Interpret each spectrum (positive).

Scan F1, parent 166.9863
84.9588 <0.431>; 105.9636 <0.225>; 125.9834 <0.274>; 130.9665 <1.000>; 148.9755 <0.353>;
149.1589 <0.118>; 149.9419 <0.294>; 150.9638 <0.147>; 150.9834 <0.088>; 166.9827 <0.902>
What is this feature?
Likely inorganic or metal-containing ion. Confidence 0.80. Retention 117 s.

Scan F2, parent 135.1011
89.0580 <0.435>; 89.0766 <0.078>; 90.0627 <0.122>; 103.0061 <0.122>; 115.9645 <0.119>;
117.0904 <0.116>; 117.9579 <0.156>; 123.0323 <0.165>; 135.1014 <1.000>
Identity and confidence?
C6H15O3+; most likely C6H14O3 as [M+H]+. No structure assigned. Retention 144 s.

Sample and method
Sample origin: Montipora capitata
Acquired on: maXis
Run details: method: positive mode LC-MS, maXis
Study: Waiopae Positive LCMS profile
Keywords: marine
MassIVE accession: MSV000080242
